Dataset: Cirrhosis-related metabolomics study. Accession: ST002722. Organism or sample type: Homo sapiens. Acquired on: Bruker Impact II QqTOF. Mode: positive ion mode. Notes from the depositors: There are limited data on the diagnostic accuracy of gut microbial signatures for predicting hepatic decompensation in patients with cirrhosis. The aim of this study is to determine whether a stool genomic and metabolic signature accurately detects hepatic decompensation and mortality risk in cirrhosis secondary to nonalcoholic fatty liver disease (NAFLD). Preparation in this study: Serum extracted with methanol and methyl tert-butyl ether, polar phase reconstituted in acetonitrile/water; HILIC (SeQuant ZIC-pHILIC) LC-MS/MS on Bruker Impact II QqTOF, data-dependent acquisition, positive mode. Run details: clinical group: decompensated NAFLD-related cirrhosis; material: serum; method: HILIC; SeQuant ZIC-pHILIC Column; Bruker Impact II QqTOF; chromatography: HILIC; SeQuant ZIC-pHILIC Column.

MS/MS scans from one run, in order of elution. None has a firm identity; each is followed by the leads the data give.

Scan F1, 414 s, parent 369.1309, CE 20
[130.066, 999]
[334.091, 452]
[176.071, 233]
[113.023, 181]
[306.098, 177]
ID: Candidate ion formulas, none certain: C16H21N2O8+ (score 0.13, explains 100%).

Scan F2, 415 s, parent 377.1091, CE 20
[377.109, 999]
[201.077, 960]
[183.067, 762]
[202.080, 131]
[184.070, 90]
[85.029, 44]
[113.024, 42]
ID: Ion C16H17N4O7+, likely [M+H]+ of C16H16N4O7; structure open.
Chance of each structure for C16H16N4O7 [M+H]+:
  O=C(O)C1OC(OCc2nnc3c4ccccc4cnn23)C(O)C(O)C1O (in silico), p=21%
  none of these, p=79%
Peak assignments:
  377.109 precursor
  201.077 C10H9N4O+
  113.024 C5H5O3+
  85.029 C4H5O2+

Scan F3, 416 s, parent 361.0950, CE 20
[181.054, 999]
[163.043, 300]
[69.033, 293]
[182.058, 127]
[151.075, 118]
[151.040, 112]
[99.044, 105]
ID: The ion at 181.054 would be the monomer if this is a proton-bound dimer. Candidate ion formulas, none certain: C15H21O8S+ (score 0.48, explains 100%).

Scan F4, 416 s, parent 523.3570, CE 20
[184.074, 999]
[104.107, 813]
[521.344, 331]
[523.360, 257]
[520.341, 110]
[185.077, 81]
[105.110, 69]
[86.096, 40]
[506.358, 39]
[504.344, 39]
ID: Best ion formula, uncertain: C26H53NO7P+. What was isolated is the M+1 isotope of that ion.

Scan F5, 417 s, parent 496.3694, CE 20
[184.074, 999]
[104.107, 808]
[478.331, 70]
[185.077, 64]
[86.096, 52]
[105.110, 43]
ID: Fragments with one fitting formula: 104.107 C5H14NO+, 86.096 C5H12N+. Possible markers: 104.107 (choline).

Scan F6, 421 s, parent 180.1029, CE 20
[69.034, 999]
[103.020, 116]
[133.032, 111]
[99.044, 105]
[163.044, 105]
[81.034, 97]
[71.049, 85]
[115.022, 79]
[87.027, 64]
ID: Candidate ion formulas, none certain: C10H14NO2+ (score 0.18, explains 56%).

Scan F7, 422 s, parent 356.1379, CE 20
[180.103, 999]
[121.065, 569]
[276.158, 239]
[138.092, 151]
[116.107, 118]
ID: Candidate ion formulas, none certain: C13H26NO8S+ (score 0.13, explains 100%).

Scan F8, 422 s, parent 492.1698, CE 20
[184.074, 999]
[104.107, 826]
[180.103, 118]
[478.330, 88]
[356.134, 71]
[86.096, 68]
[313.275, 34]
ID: Candidate ion formulas, none certain: C20H30NO13+ (score 0.25, explains 87%); C24H30NO8S+ (score 0.22, explains 87%). Fragments with one fitting formula: 104.107 C5H14NO+, 86.096 C5H12N+. Possible markers: 104.107 (choline).

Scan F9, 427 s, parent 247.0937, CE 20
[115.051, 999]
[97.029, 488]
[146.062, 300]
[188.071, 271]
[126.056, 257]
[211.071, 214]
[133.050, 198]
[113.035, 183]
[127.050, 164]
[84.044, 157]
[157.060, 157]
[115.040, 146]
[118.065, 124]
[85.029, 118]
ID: [M+H]+ of C9H14N2O6; best candidate, uncertain: 5,6-Dihydrouridine, O=C1CCN(C2OC(CO)C(O)C2O)C(=O)N1.
Chance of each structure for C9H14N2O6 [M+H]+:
  5,6-Dihydrouridine, O=C1CCN(C2OC(CO)C(O)C2O)C(=O)N1, p=54%
  none of these, p=46%
Peak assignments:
  211.071 C9H11N2O4+ loss of 2 H2O
  157.060 C6H9N2O3+ loss of C3H6O3
  133.050 C5H9O4+
  127.050 C5H7N2O2+
  126.056 C6H8NO2+
  118.065 C8H8N+
  115.051 C4H7N2O2+
  115.040 C5H7O3+
  113.035 C4H5N2O2+
  97.029 C5H5O2+
  85.029 C4H5O2+
  84.044 C4H6NO+

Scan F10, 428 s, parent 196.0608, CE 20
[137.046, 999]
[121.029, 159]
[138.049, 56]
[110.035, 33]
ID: Ion C9H10NO4+, likely [M+H]+ of C9H9NO4; structure open.
Peak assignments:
  121.029 C7H5O2+ loss of C2H5NO2

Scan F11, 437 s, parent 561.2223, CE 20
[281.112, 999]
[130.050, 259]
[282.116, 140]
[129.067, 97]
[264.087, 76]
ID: Best ion formula, uncertain: C26H33N4O10+. Another ion of the same compound would help confirm this.
Peak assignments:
  264.087 C13H14NO5+
  130.050 C5H8NO3+
  129.067 C5H9N2O2+

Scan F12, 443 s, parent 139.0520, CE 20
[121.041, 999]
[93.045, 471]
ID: [M+H]+ of C6H6N2O2; best candidate, uncertain: Urocanic acid, O=C(O)C=Cc1cnc[nH]1.
Chance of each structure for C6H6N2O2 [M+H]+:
  Urocanic acid, O=C(O)C=Cc1cnc[nH]1, p=56%
  1H-1,4-diazepine-2-carboxylic acid, O=C(O)C1=CN=CC=CN1, p=8%
  none of these, p=36%
Peak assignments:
  121.041 C6H5N2O+ loss of H2O
  93.045 C5H5N2+ loss of CH2O2

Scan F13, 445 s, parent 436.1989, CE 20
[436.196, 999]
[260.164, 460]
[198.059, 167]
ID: [M+H]+ of C22H29NO8; probably Propranolol glucuronide, CC(C)NCC(COc1cccc2ccccc12)OC1OC(C(=O)O)C(O)C(O)C1O or a near isomer. This scan alone may not settle the call.
Chance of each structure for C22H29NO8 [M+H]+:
  Propranolol glucuronide, CC(C)NCC(COc1cccc2ccccc12)OC1OC(C(=O)O)C(O)C(O)C1O, p=73%
  none of these, p=27%
Peak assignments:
  436.196 precursor
  260.164 C16H22NO2+

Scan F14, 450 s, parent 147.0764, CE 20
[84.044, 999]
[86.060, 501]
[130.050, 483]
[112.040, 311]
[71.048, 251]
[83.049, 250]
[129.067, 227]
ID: Ion C5H11N2O3+, likely [M+H]+ of C5H10N2O3; structure open.
Chance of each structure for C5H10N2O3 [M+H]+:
  Glutamine, NC(=O)CCC(N)C(=O)O, p=29%
  none of these, p=71%
Peak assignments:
  130.050 C5H8NO3+ loss of NH3
  129.067 C5H9N2O2+ loss of H2O
  112.040 C5H6NO2+ loss of H2O + NH3
  86.060 C4H8NO+ loss of CH3NO2
  84.044 C4H6NO+ loss of CH5NO2
  71.048 C4H7O+ loss of CH4N2O2

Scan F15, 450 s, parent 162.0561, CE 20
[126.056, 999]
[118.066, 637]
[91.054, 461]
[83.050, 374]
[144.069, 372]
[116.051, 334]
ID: Ion C9H8NO2+, likely [M+H]+ of C9H7NO2; structure open.

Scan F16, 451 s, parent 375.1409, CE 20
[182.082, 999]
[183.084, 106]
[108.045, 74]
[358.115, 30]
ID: [M+NH4]+ of C15H19NO9; a weak lead is COc1cc(NC(C)=O)ccc1OC1OC(C(=O)O)C(O)C(O)C1O or something close to it.
Chance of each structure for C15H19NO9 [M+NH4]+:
  COc1cc(NC(C)=O)ccc1OC1OC(C(=O)O)C(O)C(O)C1O, p=63%
  COc1ccc(NC(C)=O)cc1OC1OC(C(=O)O)C(O)C(O)C1O (in silico), p=5%
  none of these, p=32%
Peak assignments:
  182.082 C9H12NO3+
  108.045 C6H6NO+

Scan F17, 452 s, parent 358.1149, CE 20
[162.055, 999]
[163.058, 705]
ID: The ion is C15H20NO9+. Another ion of the same compound would help confirm this.
Peak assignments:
  162.055 C9H8NO2+

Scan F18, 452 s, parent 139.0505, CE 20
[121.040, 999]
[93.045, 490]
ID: [M+H]+ of C6H6N2O2; best candidate, uncertain: Urocanic acid, O=C(O)C=Cc1cnc[nH]1.
Chance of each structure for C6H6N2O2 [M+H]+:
  Urocanic acid, O=C(O)C=Cc1cnc[nH]1, p=56%
  1H-1,4-diazepine-2-carboxylic acid, O=C(O)C1=CN=CC=CN1, p=8%
  none of these, p=36%
Peak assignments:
  121.040 C6H5N2O+ loss of H2O
  93.045 C5H5N2+ loss of CH2O2

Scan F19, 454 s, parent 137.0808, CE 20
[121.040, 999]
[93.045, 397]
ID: The ion is C5H13O4+. This scan alone may not settle the call. Some main peaks are unassigned, so the spectrum may be mixed.

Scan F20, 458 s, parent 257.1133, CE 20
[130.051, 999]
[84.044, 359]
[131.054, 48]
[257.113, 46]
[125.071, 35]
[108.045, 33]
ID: Best ion formula, uncertain: C11H17N2O5+.
Peak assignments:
  257.113 precursor
  130.051 C5H8NO3+
  84.044 C4H6NO+

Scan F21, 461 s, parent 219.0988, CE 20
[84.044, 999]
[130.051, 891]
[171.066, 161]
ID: Best ion formula, uncertain: C8H15N2O5+.
Chance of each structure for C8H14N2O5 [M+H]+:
  Alanine glutamate, CC(N)C(=O)NC(CCC(=O)O)C(=O)O, p=11%
  CC(NC(=O)CCC(N)C(=O)O)C(=O)O, p=9%
  none of these, p=80%
Peak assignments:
  130.051 C5H8NO3+ loss of C3H7NO2
  84.044 C4H6NO+

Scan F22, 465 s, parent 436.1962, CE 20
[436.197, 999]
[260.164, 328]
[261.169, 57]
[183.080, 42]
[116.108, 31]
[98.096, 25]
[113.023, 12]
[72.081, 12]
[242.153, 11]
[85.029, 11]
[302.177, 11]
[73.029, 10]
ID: [M+H]+ of C22H29NO8; probably Propranolol glucuronide, CC(C)NCC(COc1cccc2ccccc12)OC1OC(C(=O)O)C(O)C(O)C1O or a near isomer.
Chance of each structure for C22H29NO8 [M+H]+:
  Propranolol glucuronide, CC(C)NCC(COc1cccc2ccccc12)OC1OC(C(=O)O)C(O)C(O)C1O, p=71%
  CC(C)N(CC(O)COc1cccc2ccccc12)C1OC(C(=O)O)C(O)C(O)C1O (in silico), p=3%
  none of these, p=26%
Peak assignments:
  436.197 precursor
  260.164 C16H22NO2+
  183.080 C13H11O+
  116.108 C6H14NO+
  98.096 C6H12N+

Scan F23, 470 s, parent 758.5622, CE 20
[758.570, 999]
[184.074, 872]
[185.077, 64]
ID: Likely the lipid PC 34:2 (C42H80NO8P, [M+H]+). This scan alone may not settle the call.
Peak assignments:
  758.570 precursor
  184.074 C5H15NO4P+

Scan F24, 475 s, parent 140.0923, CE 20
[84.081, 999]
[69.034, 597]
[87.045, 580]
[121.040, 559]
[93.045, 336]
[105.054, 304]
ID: Best ion formula, uncertain: C4H14NO4+. Some main peaks are unassigned, so the spectrum may be mixed.

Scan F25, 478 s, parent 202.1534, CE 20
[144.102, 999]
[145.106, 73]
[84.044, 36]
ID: The ion is C9H20N3O2+.
Peak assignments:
  144.102 C7H14NO2+ loss of C2H6N2

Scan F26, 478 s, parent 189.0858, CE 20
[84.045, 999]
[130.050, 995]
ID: [M+H]+ of C7H12N2O4; best candidate, uncertain: Aceglutamide, CC(=O)NC(CCC(N)=O)C(=O)O.
Chance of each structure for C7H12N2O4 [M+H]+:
  Aceglutamide, CC(=O)NC(CCC(N)=O)C(=O)O, p=68%
  none of these, p=32%
Peak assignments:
  130.050 C5H8NO3+ loss of C2H5NO
  84.045 C4H6NO+

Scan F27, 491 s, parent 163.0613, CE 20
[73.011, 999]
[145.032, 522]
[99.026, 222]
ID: The ion is C6H12NO2S+. Class: Carboxylic acids and derivatives. What was isolated is the M+1 isotope of that ion.

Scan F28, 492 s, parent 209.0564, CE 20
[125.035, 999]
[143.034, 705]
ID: The ion is C9H9N2O4+. Possibly formed in the source.
Peak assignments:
  143.034 C6H7O4+ loss of C3H2N2
  125.035 C5H5N2O2+ loss of C4H4O2

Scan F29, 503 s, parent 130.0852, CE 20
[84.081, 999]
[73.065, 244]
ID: Best ion formula, uncertain: C6H12NO2+.
Peak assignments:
  84.081 C5H10N+ loss of CH2O2
  73.065 C4H9O+ loss of C2H3NO
